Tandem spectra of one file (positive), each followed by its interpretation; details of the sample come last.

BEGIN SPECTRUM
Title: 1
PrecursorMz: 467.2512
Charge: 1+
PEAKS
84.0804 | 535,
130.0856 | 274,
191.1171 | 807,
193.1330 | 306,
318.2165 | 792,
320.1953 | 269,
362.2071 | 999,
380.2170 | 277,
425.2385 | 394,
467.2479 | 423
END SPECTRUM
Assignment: Best ion formula, uncertain: C22H35N4O7+. Confidence 0.66. Elutes at 326 s.
Fragment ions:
  467.2479: C22H35N4O7+ (precursor)
  425.2385: C20H33N4O6+ (C2H2O lost)
  380.2170: C19H30N3O5+ (C3H5NO2 lost)
  362.2071: C19H28N3O4+
  320.1953: C17H26N3O3+
  318.2165: C18H28N3O2+
  193.1330: C11H17N2O+
  191.1171: C11H15N2O+
  130.0856: C6H12NO2+
  84.0804: C5H10N+
Chance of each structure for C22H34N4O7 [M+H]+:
  CC(=O)NC(CCCCN=c1ccn(CCCCC(NC(C)=O)C(=O)O)c(C)c1O)C(=O)O (0.11)
  none of these (0.89)

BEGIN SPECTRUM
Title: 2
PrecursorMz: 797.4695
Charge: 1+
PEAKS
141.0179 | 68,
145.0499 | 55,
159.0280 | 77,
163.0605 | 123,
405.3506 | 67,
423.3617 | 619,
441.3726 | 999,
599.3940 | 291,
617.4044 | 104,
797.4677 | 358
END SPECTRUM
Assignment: [M+H]+ of C42H68O14; a weak lead is Soyasaponin III, CC1(C)CC(O)C2(C)CCC3(C)C(=CCC4C5(C)CCC(OC6OC(C(=O)O)C(O)C(O)C6OC6OC(CO)C(O)C(O)C6O)C(C)(CO)C5CCC43C)C2C1 or something close to it. Likely class: Prenol lipids. Confidence 0.52. Elutes at 425 s.
Fragment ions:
  797.4677: C42H69O14+ (precursor)
  617.4044: C36H57O8+
  599.3940: C36H55O7+
  441.3726: C30H49O2+
  423.3617: C30H47O+
  405.3506: C30H45+
  163.0605: C6H11O5+
  159.0280: C6H7O5+
  145.0499: C6H9O4+
  141.0179: C6H5O4+
Chance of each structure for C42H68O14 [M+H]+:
  Soyasaponin III, CC1(C)CC(O)C2(C)CCC3(C)C(=CCC4C5(C)CCC(OC6OC(C(=O)O)C(O)C(O)C6OC6OC(CO)C(O)C(O)C6O)C(C)(CO)C5CCC43C)C2C1 (0.38)
  CC1(C)CC2C3=CCC4C5(C)CCC(OC6OC(C(=O)O)C(O)C(O)C6OC6OC(CO)C(O)C(O)C6O)C(C)(CO)C5CCC4(C)C3(C)CCC2(C)CC1O (0.07)
  none of these (0.55)

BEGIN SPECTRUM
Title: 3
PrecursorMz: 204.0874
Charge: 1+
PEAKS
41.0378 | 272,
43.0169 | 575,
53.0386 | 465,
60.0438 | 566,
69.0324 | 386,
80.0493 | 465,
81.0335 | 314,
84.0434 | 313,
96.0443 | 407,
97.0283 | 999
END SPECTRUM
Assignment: Likely formula C8H13NO5 ([M+H]+, ion C8H14NO5+). Confidence 0.84. Elutes at 753 s.
Fragment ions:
  97.0283: C5H5O2+
  96.0443: C5H6NO+
  84.0434: C4H6NO+
  81.0335: C5H5O+
  80.0493: C5H6N+
  69.0324: C4H5O+
  60.0438: C2H6NO+
  53.0386: C4H5+
  43.0169: C2H3O+
  41.0378: C3H5+
Chance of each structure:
  CC(=O)NC1C(O)C(O)OC(CO)C1O as [M+H-H2O]+ (0.08)
  CC(=O)NC1C2COC(O2)C(O)C1O as [M+H]+ (0.07)
  CC(=O)NC1C2OCC(O2)C(O)C1O as [M+H]+ (0.06)
  CC(=O)NC1C(O)OC2COC1C2O as [M+H]+ (0.06)
  none of these (0.73)

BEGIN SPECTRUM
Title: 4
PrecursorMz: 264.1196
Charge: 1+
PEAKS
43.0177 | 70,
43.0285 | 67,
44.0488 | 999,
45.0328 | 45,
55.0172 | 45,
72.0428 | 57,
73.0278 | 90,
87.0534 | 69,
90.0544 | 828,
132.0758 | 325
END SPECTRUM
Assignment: Tentatively Creatine riboside, CN(CC(=O)O)C(N)=NC1OC(CO)C(O)C1O (C9H17N3O6, [M+H]+). Confidence 0.50. Elutes at 988 s.
Fragment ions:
  132.0758: C4H10N3O2+
  90.0544: C3H8NO2+
  73.0278: C3H5O2+
  55.0172: C3H3O+
  45.0328: C2H5O+
  44.0488: C2H6N+
  43.0177: C2H3O+
Chance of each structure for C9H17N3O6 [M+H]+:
  Creatine riboside, CN(CC(=O)O)C(N)=NC1OC(CO)C(O)C1O (0.50)
  none of these (0.50)

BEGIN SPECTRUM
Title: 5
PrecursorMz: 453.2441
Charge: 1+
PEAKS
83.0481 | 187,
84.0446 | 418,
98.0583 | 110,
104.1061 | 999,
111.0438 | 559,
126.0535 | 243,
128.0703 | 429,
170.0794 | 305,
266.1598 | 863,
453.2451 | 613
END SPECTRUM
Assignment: Fragments with one fitting formula: 128.0703 C6H10NO2+, 111.0438 C6H7O2+, 104.1061 C5H14NO+, 84.0446 C4H6NO+. Elutes at 1222 s.

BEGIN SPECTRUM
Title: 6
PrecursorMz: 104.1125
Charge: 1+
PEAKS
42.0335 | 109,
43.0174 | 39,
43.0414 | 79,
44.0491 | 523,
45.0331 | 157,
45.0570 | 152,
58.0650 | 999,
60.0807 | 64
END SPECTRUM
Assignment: Unknown. Elutes at 1316 s.

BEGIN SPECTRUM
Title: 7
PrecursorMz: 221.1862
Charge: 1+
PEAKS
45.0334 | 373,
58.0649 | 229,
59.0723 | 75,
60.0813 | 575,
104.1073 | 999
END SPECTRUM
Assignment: Best ion formula, uncertain: C10H25N2O3+. Confidence 0.50. Elutes at 1324 s.
Fragment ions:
  104.1073: C5H14NO+
  60.0813: C3H10N+
  58.0649: C3H8N+
  45.0334: C2H5O+

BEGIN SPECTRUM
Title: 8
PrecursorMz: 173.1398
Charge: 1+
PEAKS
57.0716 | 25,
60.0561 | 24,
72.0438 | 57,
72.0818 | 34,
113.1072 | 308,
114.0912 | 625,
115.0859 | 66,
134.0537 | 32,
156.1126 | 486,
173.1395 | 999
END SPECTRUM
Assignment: Likely Acetylagmatine, CC(=O)NCCCCNC(=N)N (C7H16N4O, [M+H]+). Confidence 0.81. Elutes at 1483 s.
Fragment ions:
  173.1395: C7H17N4O+ (precursor)
  156.1126: C7H14N3O+ (NH3 lost)
  115.0859: C5H11N2O+ (C2H6N2 lost)
  114.0912: C6H12NO+ (piece *CCCCNC(C)=O)
  113.1072: C6H13N2+ (CH4N2O lost)
  72.0438: C3H6NO+
Chance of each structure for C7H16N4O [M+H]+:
  Acetylagmatine, CC(=O)NCCCCNC(=N)N (0.81)
  none of these (0.19)

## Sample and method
Species: Mus musculus
Acquired on: Agilent 6545 series quadrupole
Strain: C57BL/6
Mouse group: B
Time: day 14
Material: feces
Title: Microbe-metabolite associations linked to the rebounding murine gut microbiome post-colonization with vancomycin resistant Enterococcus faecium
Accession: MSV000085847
